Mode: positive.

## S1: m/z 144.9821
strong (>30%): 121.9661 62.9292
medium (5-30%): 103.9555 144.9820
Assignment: Likely inorganic or metal-containing ion. Estimated probability 0.80. tR 3.4 min. Collision energy 57.

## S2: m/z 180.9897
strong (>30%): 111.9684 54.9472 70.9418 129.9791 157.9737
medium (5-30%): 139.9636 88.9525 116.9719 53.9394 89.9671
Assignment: Likely inorganic or metal-containing ion. Estimated probability 0.80. tR 3.4 min. Collision energy 57.

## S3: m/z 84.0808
strong (>30%): 84.0807 [C5H10N+ precursor] 56.0497 [C3H6N+] 80.0372
Assignment: C5H10N+; most likely C5H9N as [M+H]+. No structure assigned. This scan alone may not settle the call. Estimated probability 0.71. tR 3.3 min. Collision energy 57.
Structure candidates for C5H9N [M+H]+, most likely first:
- Pentanenitrile, CCCCC#N (0.29)
- 2-Methylbutyronitrile, CCC(C)C#N (0.03)
- other (0.68)

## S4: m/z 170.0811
strong (>30%): 152.0705 [C8H10NO2+] 134.0600 [C8H8NO+]
medium (5-30%): 170.0809 [C8H12NO3+ precursor] 95.0494 [C6H7O+] 146.9613 128.9507 93.0572 124.0756 [C7H10NO+] 79.0541 [C6H7+]
weak (<5%): 55.9344
Assignment: Likely pyridoxine, Cc1ncc(CO)c(CO)c1O (C8H11NO3, [M+H]+). Estimated probability 0.89. tR 3.4 min. Collision energy 57.
Structure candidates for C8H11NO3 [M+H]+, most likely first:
- pyridoxine, Cc1ncc(CO)c(CO)c1O (0.89)
- other (0.11)

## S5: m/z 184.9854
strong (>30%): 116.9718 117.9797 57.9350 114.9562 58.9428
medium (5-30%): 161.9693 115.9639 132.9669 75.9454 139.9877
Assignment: Likely inorganic or metal-containing ion. Estimated probability 0.80. tR 3.3 min. Collision energy 57.

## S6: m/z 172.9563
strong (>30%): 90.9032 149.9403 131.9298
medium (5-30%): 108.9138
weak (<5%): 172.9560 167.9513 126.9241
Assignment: Likely inorganic or metal-containing ion. Estimated probability 0.80. tR 3.4 min. Collision energy 57.

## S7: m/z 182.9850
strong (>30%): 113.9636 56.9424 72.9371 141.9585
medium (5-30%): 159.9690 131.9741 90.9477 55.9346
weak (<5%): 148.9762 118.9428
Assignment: Likely inorganic or metal-containing ion. Estimated probability 0.80. tR 3.3 min. Collision energy 57.

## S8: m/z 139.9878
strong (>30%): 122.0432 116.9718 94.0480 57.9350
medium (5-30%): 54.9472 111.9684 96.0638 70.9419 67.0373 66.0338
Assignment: Likely inorganic or metal-containing ion. This scan alone may not settle the call. Estimated probability 0.78. The spectrum may be mixed. tR 3.3 min. Collision energy 57.

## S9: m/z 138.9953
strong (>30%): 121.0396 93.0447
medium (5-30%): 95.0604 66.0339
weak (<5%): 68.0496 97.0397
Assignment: Likely inorganic or metal-containing ion. This scan alone may not settle the call. Estimated probability 0.78. The spectrum may be mixed. tR 3.4 min. Collision energy 57.

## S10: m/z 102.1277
strong (>30%): 102.1277 [C6H16N+ precursor]
medium (5-30%): 74.0964 [C4H12N+] 58.0653 [C3H8N+]
weak (<5%): 72.0808 [C4H10N+]
Assignment: Likely Triethylamine, CCN(CC)CC (C6H15N, [M+H]+). Estimated probability 0.77. tR 3.3 min. Collision energy 57.
Structure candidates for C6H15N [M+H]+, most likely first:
- Triethylamine, CCN(CC)CC (0.77)
- other (0.23)

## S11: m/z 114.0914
strong (>30%): 114.0913 [C6H12NO+ precursor]
medium (5-30%): 72.9371 97.1011 69.0700 [C5H9+] 55.0545 [C4H7+] 79.0543 [C6H7+] 90.9477 96.0807 [C6H10N+] 68.0495 [C4H6N+]
weak (<5%): 83.0858
Assignment: C6H12NO+; most likely C6H11NO as [M+H]+. No structure assigned. Estimated probability 0.79. The spectrum may be mixed. tR 3.3 min. Collision energy 57.
Structure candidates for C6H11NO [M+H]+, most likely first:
- Caprolactam, OC1=NCCCCC1 (0.36)
- other (0.64)

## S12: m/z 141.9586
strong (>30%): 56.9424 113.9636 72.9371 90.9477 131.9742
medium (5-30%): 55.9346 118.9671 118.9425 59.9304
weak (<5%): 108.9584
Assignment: Likely inorganic or metal-containing ion. Estimated probability 0.80. tR 3.4 min. Collision energy 57.

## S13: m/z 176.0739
strong (>30%): 58.9952 [C2H3S+] 84.0444 [C4H6NO+] 130.0321 [C5H8NOS+] 86.0059 [C3H4NS+] 112.0215 [C5H6NS+]
medium (5-30%): 87.0263 [C4H7S+] 86.9899 [C3H3OS+] 105.0005 [C3H5O2S+] 148.0426 [C5H10NO2S+] 72.0808 [C4H10N+]
Assignment: C7H14NO2S+; most likely C7H13NO2S as [M+H]+. No structure assigned. Estimated probability 0.82. The spectrum may be mixed. tR 3.3 min. Collision energy 57.
Structure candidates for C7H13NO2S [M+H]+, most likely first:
- 2-propyl-1,3-thiazolidine-4-carboxylic acid, CCCC1NC(C(=O)O)CS1 (0.18)
- 2-propan-2-yl-1,3-thiazolidine-4-carboxylic acid, CC(C)C1NC(C(=O)O)CS1 (0.07)
- other (0.75)

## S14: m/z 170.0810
strong (>30%): 152.0706 [C8H10NO2+] 134.0601 [C8H8NO+]
medium (5-30%): 170.0811 [C8H12NO3+ precursor] 128.9505 95.0490 [C6H7O+] 79.0542 [C6H7+] 55.9346 146.9615 124.0758 [C7H10NO+] 93.0573
Assignment: Likely pyridoxine, Cc1ncc(CO)c(CO)c1O (C8H11NO3, [M+H]+). Estimated probability 0.89. tR 3.3 min. Collision energy 57.
Structure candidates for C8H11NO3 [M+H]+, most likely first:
- pyridoxine, Cc1ncc(CO)c(CO)c1O (0.89)
- other (0.11)

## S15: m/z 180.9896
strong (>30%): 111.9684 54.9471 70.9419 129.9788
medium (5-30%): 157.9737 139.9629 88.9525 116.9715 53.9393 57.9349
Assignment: Likely inorganic or metal-containing ion. Estimated probability 0.80. tR 3.4 min. Collision energy 57.

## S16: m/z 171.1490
strong (>30%): 171.1493 [C9H19N2O+ precursor] 72.0444 [C3H6NO+] 89.0709 [C3H9N2O+] 153.0746 55.0544 [C4H7+] 88.9080
medium (5-30%): 83.0853 [C6H11+] 135.0631 147.9452 129.9341
Assignment: Likely 3-Cyclohexyl-1,1-dimethylurea, CN(C)C(=O)NC1CCCCC1 (C9H18N2O, [M+H]+). Estimated probability 0.70. tR 3.4 min. Collision energy 57.
Structure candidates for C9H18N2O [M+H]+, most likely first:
- 3-Cyclohexyl-1,1-dimethylurea, CN(C)C(=O)NC1CCCCC1 (0.70)
- other (0.30)

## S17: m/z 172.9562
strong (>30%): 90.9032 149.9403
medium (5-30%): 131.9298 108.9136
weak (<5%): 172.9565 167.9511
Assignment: Likely inorganic or metal-containing ion. Estimated probability 0.80. tR 3.3 min. Collision energy 57.

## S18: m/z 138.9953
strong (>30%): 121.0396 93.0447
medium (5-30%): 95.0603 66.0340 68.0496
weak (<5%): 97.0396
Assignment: Likely inorganic or metal-containing ion. This scan alone may not settle the call. Estimated probability 0.78. The spectrum may be mixed. tR 3.4 min. Collision energy 57.

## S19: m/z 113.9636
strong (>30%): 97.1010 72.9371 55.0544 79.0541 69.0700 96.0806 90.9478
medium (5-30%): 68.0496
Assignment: Probably not a sample metabolite as such: iron adduct ion, FeC2H4NO+. This scan alone may not settle the call. Estimated probability 0.95. The spectrum may be mixed. tR 3.3 min. Collision energy 57.

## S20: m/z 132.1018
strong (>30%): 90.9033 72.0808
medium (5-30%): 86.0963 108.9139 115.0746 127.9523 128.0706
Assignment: C6H14NO2+; most likely C6H13NO2 as [M+H]+. No structure assigned. Some main peaks are unassigned, so the spectrum may be mixed. tR 3.3 min. Collision energy 57.

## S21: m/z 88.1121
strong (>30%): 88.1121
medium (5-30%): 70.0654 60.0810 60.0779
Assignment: The ion is C5H14N+. This scan alone may not settle the call. The spectrum may be mixed. tR 3.4 min. Collision energy 57.

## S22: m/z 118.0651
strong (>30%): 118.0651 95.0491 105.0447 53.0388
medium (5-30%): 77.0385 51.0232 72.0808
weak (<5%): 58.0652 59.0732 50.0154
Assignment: Ion formula probably C8H8N+. tR 3.4 min. Collision energy 57.

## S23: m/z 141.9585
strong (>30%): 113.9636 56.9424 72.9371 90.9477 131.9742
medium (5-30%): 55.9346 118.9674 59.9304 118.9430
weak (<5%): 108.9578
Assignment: Likely inorganic or metal-containing ion. Estimated probability 0.80. tR 3.3 min. Collision energy 57.

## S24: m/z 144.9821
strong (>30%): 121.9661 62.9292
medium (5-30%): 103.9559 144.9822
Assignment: Likely inorganic or metal-containing ion. Estimated probability 0.80. tR 3.3 min. Collision energy 57.

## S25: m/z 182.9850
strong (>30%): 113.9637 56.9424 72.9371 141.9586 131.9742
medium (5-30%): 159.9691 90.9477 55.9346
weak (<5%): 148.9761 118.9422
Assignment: Likely inorganic or metal-containing ion. Estimated probability 0.80. tR 3.4 min. Collision energy 57.

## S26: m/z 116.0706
strong (>30%): 116.0707 [C5H10NO2+ precursor] 70.0652 [C4H8N+] 72.0444 [C3H6NO+]
medium (5-30%): 72.0556 74.0964 60.0445 [C2H6NO+] 58.0652 [C3H8N+] 88.0754 [C4H10NO+] 74.9377 59.0732
Assignment: [M+H]+ of C5H9NO2; a weak lead is Proline, O=C(O)C1CCCN1 or something close to it. Estimated probability 0.53. tR 3.4 min. Collision energy 57.
Structure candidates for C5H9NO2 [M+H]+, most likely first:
- Proline, O=C(O)C1CCCN1 (0.37)
- other (0.63)

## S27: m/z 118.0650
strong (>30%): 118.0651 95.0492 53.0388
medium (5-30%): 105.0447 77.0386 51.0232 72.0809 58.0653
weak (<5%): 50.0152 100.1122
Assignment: The ion is C8H8N+. tR 3.3 min. Collision energy 57.

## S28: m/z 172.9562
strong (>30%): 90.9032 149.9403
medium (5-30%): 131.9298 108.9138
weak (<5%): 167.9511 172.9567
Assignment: Likely inorganic or metal-containing ion. Estimated probability 0.80. tR 3.4 min. Collision energy 57.

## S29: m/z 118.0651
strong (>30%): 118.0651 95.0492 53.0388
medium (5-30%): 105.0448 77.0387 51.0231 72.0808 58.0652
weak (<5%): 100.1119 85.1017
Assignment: The ion is C8H8N+. tR 3.5 min. Collision energy 57.

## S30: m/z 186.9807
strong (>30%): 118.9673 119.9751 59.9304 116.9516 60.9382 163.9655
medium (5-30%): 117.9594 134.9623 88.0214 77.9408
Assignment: Likely inorganic or metal-containing ion. Estimated probability 0.80. tR 3.4 min. Collision energy 57.

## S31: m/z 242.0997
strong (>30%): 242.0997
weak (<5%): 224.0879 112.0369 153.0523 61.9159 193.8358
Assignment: The ion is C9H17NNaO5+. tR 3.4 min. Collision energy 57.

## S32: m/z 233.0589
strong (>30%): 84.0444 [C4H6NO+] 130.0500 [C5H8NO3+] 130.0682 [C6H12NS+] 216.0686 233.0589 [C8H13N2O4S+ precursor] 74.0059 [C2H4NS+] 130.0325 [C5H8NOS+] 58.9952 [C2H3S+] 169.0605 [C7H9N2O3+] 87.0263 [C4H7S+]
Assignment: Ion formula probably C8H13N2O4S+. Estimated probability 0.65. The spectrum may be mixed. tR 3.3 min. Collision energy 57.

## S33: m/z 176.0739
strong (>30%): 58.9952 [C2H3S+] 84.0444 [C4H6NO+] 130.0321 [C5H8NOS+] 86.0059 [C3H4NS+] 112.0215 [C5H6NS+]
medium (5-30%): 87.0263 [C4H7S+] 86.9899 [C3H3OS+] 148.0425 [C5H10NO2S+] 105.0005 [C3H5O2S+] 72.0808 [C4H10N+]
Assignment: C7H14NO2S+; most likely C7H13NO2S as [M+H]+. No structure assigned. Estimated probability 0.82. The spectrum may be mixed. tR 3.4 min. Collision energy 57.
Structure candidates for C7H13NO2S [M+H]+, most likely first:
- 2-propyl-1,3-thiazolidine-4-carboxylic acid, CCCC1NC(C(=O)O)CS1 (0.18)
- 2-propan-2-yl-1,3-thiazolidine-4-carboxylic acid, CC(C)C1NC(C(=O)O)CS1 (0.07)
- other (0.75)

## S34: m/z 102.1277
strong (>30%): 102.1277 [C6H16N+ precursor]
medium (5-30%): 74.0964 [C4H12N+] 58.0653 [C3H8N+]
weak (<5%): 72.0809 [C4H10N+]
Assignment: Likely Triethylamine, CCN(CC)CC (C6H15N, [M+H]+). Estimated probability 0.77. tR 3.4 min. Collision energy 57.
Structure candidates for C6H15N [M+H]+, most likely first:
- Triethylamine, CCN(CC)CC (0.77)
- other (0.23)

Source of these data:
Species: Homo sapiens; Rickettsia parkeri
Mass spectrometer: Thermo Q Exactive HF hybrid Orbitrap
Study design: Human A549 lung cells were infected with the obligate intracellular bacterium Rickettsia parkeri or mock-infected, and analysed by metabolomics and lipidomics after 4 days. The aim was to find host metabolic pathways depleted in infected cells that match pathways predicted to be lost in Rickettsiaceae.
Material: A549 cells
Strain: A549
Treatment: Rickettsia parkeri infection
Time: 4 days
Sample: genotype: Rickettsia parkeri & human
Project: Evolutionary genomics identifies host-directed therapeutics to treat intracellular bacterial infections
